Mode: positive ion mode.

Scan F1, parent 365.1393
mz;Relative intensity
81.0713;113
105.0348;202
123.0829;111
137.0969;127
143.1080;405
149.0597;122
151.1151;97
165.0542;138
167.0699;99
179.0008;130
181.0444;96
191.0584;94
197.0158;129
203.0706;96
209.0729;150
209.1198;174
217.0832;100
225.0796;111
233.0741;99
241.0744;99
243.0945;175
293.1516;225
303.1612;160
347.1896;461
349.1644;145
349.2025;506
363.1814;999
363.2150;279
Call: Ion formula probably C20H22NaO5+. This ion alone may not settle the call. Observed at 4.1 min.

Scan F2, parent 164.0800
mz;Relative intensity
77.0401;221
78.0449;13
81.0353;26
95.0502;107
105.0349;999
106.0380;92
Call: Ion formula probably C8H10N3O+. Estimated probability 0.51. Observed at 4.5 min.
Peaks:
105.0349 C7H5O+ (loss of CH5N3)
95.0502 C6H7O+ (loss of C2H3N3)
77.0401 C6H5+ (loss of C2H5N3O)
Chance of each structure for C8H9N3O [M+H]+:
0.24 N-(diaminomethylidene)benzamide, NC(N)=NC(=O)c1ccccc1
0.76 not listed

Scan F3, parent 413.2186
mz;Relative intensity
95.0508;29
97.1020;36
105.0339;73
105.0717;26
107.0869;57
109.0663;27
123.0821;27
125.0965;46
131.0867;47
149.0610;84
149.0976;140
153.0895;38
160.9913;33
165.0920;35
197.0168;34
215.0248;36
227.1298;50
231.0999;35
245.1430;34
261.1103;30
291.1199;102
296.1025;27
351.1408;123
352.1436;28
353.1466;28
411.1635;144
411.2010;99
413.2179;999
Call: Ion formula probably C19H34NaO8+. This ion alone may not settle the call. Estimated probability 0.62. Observed at 4.5 min.
Peaks:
413.2179 C19H34NaO8+ (precursor)
227.1298 C12H19O4+ (loss of C7H15NaO4)
165.0920 C10H13O2+
153.0895 C7H14NaO2+
149.0976 C10H13O+
149.0610 C9H9O2+
131.0867 C10H11+
125.0965 C8H13O+
123.0821 C8H11O+
109.0663 C7H9O+
107.0869 C8H11+
105.0717 C8H9+
105.0339 C7H5O+
97.1020 C7H13+
95.0508 C6H7O+

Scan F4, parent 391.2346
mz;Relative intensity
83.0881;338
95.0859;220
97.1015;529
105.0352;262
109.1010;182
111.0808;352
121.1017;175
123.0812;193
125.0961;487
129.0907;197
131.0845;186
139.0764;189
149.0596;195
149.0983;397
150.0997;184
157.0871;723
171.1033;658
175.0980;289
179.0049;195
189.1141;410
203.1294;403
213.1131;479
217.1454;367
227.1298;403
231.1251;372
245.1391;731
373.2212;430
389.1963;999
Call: Ion formula probably C19H35O8+. A better scan would help confirm this. Estimated probability 0.68. Observed at 4.5 min.
Peaks:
373.2212 C19H33O7+ (loss of H2O)
245.1391 C12H21O5+ (loss of C7H14O3)
231.1251 C11H19O5+ (loss of C8H16O3)
227.1298 C12H19O4+ (loss of C7H16O4)
217.1454 C11H21O4+ (loss of C8H14O4)
213.1131 C11H17O4+ (loss of C8H18O4)
203.1294 C10H19O4+ (loss of C9H16O4)
189.1141 C9H17O4+
175.0980 C8H15O4+
171.1033 C9H15O3+
157.0871 C8H13O3+
149.0983 C10H13O+
149.0596 C9H9O2+
139.0764 C8H11O2+
131.0845 C10H11+
129.0907 C7H13O2+
125.0961 C8H13O+
123.0812 C8H11O+
121.1017 C9H13+
111.0808 C7H11O+
109.1010 C8H13+
105.0352 C7H5O+
97.1015 C7H13+
95.0859 C7H11+

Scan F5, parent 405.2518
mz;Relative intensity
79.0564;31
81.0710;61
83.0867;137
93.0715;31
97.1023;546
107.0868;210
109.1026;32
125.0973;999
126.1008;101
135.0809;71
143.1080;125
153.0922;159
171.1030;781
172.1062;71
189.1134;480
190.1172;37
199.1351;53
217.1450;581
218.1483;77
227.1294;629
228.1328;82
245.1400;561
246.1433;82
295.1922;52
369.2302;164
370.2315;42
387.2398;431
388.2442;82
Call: Ion formula probably C20H37O8+. Observed at 4.7 min.
Peaks:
387.2398 C20H35O7+ (loss of H2O)
369.2302 C20H33O6+ (loss of 2 H2O)
295.1922 C17H27O4+ (loss of C3H10O4)
245.1400 C12H21O5+ (loss of C8H16O3)
227.1294 C12H19O4+ (loss of C8H18O4)
217.1450 C11H21O4+ (loss of C9H16O4)
199.1351 C11H19O3+
189.1134 C9H17O4+
171.1030 C9H15O3+
153.0922 C9H13O2+
143.1080 C8H15O2+
135.0809 C9H11O+
125.0973 C8H13O+
107.0868 C8H11+
97.1023 C7H13+
83.0867 C6H11+
81.0710 C6H9+

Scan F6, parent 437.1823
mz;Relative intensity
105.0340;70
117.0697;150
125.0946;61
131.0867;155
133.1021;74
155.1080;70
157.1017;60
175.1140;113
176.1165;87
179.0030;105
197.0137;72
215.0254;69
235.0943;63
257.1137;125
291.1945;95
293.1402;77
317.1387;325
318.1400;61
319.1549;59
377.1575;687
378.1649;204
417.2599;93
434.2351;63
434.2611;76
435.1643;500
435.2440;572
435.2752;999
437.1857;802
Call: Ion formula probably C20H30NaO9+. A better scan would help confirm this. Observed at 4.8 min.

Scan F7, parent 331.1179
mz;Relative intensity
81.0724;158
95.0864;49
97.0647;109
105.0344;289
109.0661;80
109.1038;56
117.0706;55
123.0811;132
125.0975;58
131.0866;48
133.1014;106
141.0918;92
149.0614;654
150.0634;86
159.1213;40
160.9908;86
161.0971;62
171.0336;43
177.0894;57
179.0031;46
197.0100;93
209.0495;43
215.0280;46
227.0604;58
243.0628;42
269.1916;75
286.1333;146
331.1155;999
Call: Likely formula C18H18O6 ([M+H]+, ion C18H19O6+). A better scan would help confirm this. Estimated probability 0.80. Observed at 4.9 min.
Peaks:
331.1155 C18H19O6+ (precursor)
197.0100 C8H5O6+ (loss of C10H14)
161.0971 C11H13O+ (loss of C7H6O5)
149.0614 C9H9O2+ (loss of C9H10O4)
141.0918 C8H13O2+ (loss of C10H6O4)
133.1014 C10H13+ (loss of C8H6O6)
131.0866 C10H11+
125.0975 C8H13O+
123.0811 C8H11O+
117.0706 C9H9+
109.0661 C7H9O+
105.0344 C7H5O+
97.0647 C6H9O+
95.0864 C7H11+
Chance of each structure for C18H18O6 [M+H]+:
0.08 O=C(OCCOOCCOC(=O)c1ccccc1)c1ccccc1 (in silico)
0.03 O=C(OCCOCCOC(=O)c1ccccc1O)c1ccccc1 (in silico)
0.89 not listed

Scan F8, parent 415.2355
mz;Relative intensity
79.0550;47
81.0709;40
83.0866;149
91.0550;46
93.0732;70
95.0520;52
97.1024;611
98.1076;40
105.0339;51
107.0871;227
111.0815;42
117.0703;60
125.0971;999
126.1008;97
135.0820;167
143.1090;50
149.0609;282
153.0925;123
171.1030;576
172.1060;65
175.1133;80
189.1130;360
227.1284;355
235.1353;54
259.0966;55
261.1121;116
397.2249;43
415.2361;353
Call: Ion formula probably C21H35O8+. Estimated probability 0.67. Observed at 4.9 min.
Peaks:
415.2361 C21H35O8+ (precursor)
397.2249 C21H33O7+ (loss of H2O)
235.1353 C14H19O3+ (loss of C7H16O5)
227.1284 C12H19O4+ (loss of C9H16O4)
189.1130 C9H17O4+
175.1133 C12H15O+
171.1030 C9H15O3+
153.0925 C9H13O2+
149.0609 C9H9O2+
143.1090 C8H15O2+
135.0820 C9H11O+
125.0971 C8H13O+
117.0703 C9H9+
111.0815 C7H11O+
107.0871 C8H11+
105.0339 C7H5O+
97.1024 C7H13+
91.0550 C7H7+
83.0866 C6H11+
79.0550 C6H7+

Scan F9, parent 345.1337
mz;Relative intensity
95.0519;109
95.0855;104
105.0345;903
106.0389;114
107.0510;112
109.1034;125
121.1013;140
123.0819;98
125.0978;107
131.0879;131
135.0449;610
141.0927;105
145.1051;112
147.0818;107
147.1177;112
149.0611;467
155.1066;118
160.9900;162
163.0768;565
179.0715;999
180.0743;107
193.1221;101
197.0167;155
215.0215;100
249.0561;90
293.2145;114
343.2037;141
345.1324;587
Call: Ion formula probably C19H21O6+. Estimated probability 0.72. Observed at 5.1 min.
Peaks:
345.1324 C19H21O6+ (precursor)
249.0561 C16H9O3+ (loss of C3H12O3)
193.1221 C12H17O2+ (loss of C7H4O4)
179.0715 C10H11O3+ (loss of C9H10O3)
163.0768 C10H11O2+ (loss of C9H10O4)
155.1066 C9H15O2+ (loss of C10H6O4)
149.0611 C9H9O2+ (loss of C10H12O4)
147.1177 C11H15+ (loss of C8H6O6)
147.0818 C10H11O+ (loss of C9H10O5)
141.0927 C8H13O2+
135.0449 C8H7O2+
125.0978 C8H13O+
123.0819 C8H11O+
121.1013 C9H13+
109.1034 C8H13+
107.0510 C7H7O+
105.0345 C7H5O+
95.0855 C7H11+
Chance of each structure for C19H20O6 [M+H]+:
0.14 2-benzoyloxyethyl 3,5-dimethoxy-4-methylbenzoate, COc1cc(C(=O)OCCOC(=O)c2ccccc2)cc(OC)c1C
0.03 COC(=O)c1ccc(COC(=O)c2cc(OC)c(C)c(OC)c2)cc1
0.03 2',4',6'-Trimethoxy-3,4-methylenedioxydihydrochalcone, COc1cc(OC)c(C(=O)CCc2ccc3c(c2)OCO3)c(OC)c1
0.80 not listed

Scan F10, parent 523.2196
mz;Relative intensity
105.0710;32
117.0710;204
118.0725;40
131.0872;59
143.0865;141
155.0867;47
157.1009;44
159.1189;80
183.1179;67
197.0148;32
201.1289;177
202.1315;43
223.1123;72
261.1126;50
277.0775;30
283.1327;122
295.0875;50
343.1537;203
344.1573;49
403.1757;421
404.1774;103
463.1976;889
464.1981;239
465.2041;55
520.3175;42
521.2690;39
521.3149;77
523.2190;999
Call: Likely formula C24H36O11 ([M+Na]+, ion C24H36NaO11+). A better scan would help confirm this. Estimated probability 0.79. Observed at 5.1 min.
Peaks:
523.2190 C24H36NaO11+ (precursor)
343.1537 C18H24NaO5+ (loss of C6H12O6)
201.1289 C14H17O+
183.1179 C14H15+
159.1189 C12H15+
155.0867 C12H11+
143.0865 C11H11+
131.0872 C10H11+
117.0710 C9H9+

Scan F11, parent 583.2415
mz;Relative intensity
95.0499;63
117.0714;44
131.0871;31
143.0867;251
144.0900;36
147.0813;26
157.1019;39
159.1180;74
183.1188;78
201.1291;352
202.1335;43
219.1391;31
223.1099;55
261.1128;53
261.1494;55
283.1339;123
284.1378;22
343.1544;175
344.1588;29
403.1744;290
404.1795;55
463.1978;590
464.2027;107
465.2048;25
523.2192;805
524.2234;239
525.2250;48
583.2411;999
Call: Ion formula probably C26H40NaO13+. A better scan would help confirm this. Estimated probability 0.73. Observed at 5.1 min.
Peaks:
583.2411 C26H40NaO13+ (precursor)
403.1744 C20H28NaO7+ (loss of C6H12O6)
343.1544 C18H24NaO5+
201.1291 C14H17O+
183.1188 C14H15+
159.1180 C12H15+
157.1019 C12H13+
143.0867 C11H11+
117.0714 C9H9+
95.0499 C6H7O+

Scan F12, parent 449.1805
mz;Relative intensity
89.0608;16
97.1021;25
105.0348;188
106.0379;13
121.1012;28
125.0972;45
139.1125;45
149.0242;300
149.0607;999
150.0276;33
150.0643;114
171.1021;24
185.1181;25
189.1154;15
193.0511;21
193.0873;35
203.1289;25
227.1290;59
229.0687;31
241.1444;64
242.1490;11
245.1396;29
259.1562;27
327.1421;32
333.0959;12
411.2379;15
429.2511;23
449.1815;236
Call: Ion formula probably C21H30NaO9+. A better scan would help confirm this. Estimated probability 0.63. Observed at 5.2 min.
Peaks:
449.1815 C21H30NaO9+ (precursor)
227.1290 C12H19O4+
149.0607 C9H9O2+
149.0242 C8H5O3+
139.1125 C9H15O+
125.0972 C8H13O+
105.0348 C7H5O+

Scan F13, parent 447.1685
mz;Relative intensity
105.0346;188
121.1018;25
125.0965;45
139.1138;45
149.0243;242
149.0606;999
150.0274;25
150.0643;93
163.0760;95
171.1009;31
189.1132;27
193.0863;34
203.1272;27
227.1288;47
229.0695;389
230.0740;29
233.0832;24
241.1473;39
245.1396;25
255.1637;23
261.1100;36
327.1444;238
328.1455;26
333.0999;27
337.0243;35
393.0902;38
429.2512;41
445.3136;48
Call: Ion formula probably C23H27O9+. This ion alone may not settle the call. Estimated probability 0.80. Observed at 5.2 min.
Peaks:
327.1444 C16H23O7+ (loss of C7H4O2)
229.0695 C10H13O6+
227.1288 C12H19O4+
163.0760 C10H11O2+
149.0606 C9H9O2+
149.0243 C8H5O3+
139.1138 C9H15O+
125.0965 C8H13O+
105.0346 C7H5O+

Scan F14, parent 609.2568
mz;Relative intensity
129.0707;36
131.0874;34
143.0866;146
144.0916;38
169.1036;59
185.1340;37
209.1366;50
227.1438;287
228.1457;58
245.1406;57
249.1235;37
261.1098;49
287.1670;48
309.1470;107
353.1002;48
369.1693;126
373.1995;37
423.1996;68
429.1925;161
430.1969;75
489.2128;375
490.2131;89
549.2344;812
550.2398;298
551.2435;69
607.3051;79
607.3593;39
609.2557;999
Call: Likely formula C28H42O13 ([M+Na]+, ion C28H42NaO13+). A better scan would help confirm this. Estimated probability 0.82. Observed at 5.3 min.
Peaks:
609.2557 C28H42NaO13+ (precursor)
429.1925 C22H30NaO7+ (loss of C6H12O6)
369.1693 C20H26NaO5+
287.1670 C18H23O3+
261.1098 C13H18NaO4+
249.1235 C16H18NaO+
245.1406 C12H21O5+
209.1366 C9H21O5+
185.1340 C14H17+
169.1036 C13H13+
143.0866 C11H11+
131.0874 C10H11+
129.0707 C10H9+

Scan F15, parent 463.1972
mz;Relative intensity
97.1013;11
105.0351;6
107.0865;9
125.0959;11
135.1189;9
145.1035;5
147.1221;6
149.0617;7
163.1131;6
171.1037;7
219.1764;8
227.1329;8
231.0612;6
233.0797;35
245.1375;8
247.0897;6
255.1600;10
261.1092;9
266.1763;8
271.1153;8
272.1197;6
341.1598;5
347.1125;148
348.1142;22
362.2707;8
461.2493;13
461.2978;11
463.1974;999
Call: Ion formula probably C22H32NaO9+. Estimated probability 0.50. Observed at 5.4 min.
Peaks:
463.1974 C22H32NaO9+ (precursor)
347.1125 C16H20NaO7+ (loss of C6H12O2)
261.1092 C13H18NaO4+
219.1764 C15H23O+
171.1037 C9H15O3+
149.0617 C9H9O2+
135.1189 C10H15+
107.0865 C8H11+
97.1013 C7H13+

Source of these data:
MS platform: maXis
Dose: low
Material: swab
Data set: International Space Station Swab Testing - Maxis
Keywords: International Space Station, ISS, Swabs, Test
Repository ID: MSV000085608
